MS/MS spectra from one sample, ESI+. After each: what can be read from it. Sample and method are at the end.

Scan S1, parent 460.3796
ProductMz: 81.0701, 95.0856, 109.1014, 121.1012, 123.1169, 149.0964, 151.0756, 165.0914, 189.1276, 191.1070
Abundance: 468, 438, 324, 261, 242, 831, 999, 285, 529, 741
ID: Ion C29H50NO3+, likely [M+NH4]+ of C29H46O3; structure open. Retention time: 5.9 min.
Fragment ions: 191.1070 C12H15O2+ | 189.1276 C13H17O+ | 165.0914 C10H13O2+ | 151.0756 C9H11O2+ | 149.0964 C10H13O+ | 123.1169 C9H15+ | 109.1014 C8H13+ | 95.0856 C7H11+ | 81.0701 C6H9+

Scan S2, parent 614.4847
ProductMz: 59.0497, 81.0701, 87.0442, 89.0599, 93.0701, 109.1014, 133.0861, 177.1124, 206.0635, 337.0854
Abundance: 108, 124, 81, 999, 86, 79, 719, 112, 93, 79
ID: Ion C31H68NO10+, likely [M+NH4]+ of C31H64O10; structure open. Class: Organooxygen compounds. Retention time: 6.1 min.
Structure candidates for C31H64O10 [M+NH4]+, most likely first: CCCCCCCCCCCCCOCCOCCOCCOCCOCCOCCOCCOCCOCCO, p=0.18 | not listed, p=0.82
Fragment ions: 177.1124 C8H17O4+ | 133.0861 C6H13O3+ | 109.1014 C8H13+ | 93.0701 C7H9+ | 89.0599 C4H9O2+ | 87.0442 C4H7O2+ | 81.0701 C6H9+ | 59.0497 C3H7O+

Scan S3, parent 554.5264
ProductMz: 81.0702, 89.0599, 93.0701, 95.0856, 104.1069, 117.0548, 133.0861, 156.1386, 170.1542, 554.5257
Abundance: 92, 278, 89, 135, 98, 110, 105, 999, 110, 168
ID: Small ions: 170.1542 C10H20NO+, 156.1386 C9H18NO+, 133.0861 C6H13O3+, 117.0548 C5H9O3+, 104.1069 C5H14NO+, 95.0856 C7H11+, 93.0701 C7H9+, 89.0599 C4H9O2+, 81.0702 C6H9+. Retention time: 6.3 min.

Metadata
Sample origin: Mus musculus
Instrument: Q Exactive
Method: C18 positive mode DDA Q Exactive
Material: feces
Data set: Maternal Infant Mouse Antibiotics
Tags: antibiotics, milk
MassIVE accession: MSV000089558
